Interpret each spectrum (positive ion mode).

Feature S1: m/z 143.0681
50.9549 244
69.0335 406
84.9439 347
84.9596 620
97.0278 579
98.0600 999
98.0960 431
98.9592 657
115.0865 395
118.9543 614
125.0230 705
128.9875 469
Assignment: Low-mass fragments fit 98.0600 C5H8NO+, 69.0335 C4H5O+. Formula: undetermined. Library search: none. The spectrum may be mixed. Retention 213 s. CE 32.

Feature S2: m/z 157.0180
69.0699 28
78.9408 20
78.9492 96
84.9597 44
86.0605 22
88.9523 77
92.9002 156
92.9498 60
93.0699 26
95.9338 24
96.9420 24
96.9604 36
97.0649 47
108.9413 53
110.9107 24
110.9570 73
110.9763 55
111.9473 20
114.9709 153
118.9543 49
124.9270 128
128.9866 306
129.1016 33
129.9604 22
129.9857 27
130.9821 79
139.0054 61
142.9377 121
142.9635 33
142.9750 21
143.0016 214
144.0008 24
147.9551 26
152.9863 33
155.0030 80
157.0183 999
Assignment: Likely inorganic or metal-containing ion. Estimated probability 0.80. The spectrum may be mixed. Retention 212 s. CE 32.

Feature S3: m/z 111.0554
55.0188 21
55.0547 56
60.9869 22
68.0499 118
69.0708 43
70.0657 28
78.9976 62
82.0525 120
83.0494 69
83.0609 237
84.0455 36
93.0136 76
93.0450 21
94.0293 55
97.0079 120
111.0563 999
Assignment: C5H7N2O+; most likely C5H6N2O as [M+H]+. No structure assigned. Estimated probability 0.80. The spectrum may be mixed. Retention 213 s. CE 32.
Possible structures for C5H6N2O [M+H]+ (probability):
- Imidazole-4-acetaldehyde, O=CCc1c[nH]cn1: 0.25
- not listed: 0.75
Annotated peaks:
- 55.0188 = C3H3O+ (C2H4N2 lost)
- 55.0547 = C4H7+ (CN2O lost)
- 68.0499 = C4H6N+ (HNCO lost)
- 83.0609 = C4H7N2+ (CO lost)
- 93.0450 = C5H5N2+ (H2O lost)
- 94.0293 = C5H4NO+ (NH3 lost)
- 111.0563 = C5H7N2O+ (precursor)

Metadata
Source: Homo sapiens
Acquired on: Thermo Q Exactive HF-X Orbitrap
Run type: standard
Material: NIST SRM 1950 blood plasma
Run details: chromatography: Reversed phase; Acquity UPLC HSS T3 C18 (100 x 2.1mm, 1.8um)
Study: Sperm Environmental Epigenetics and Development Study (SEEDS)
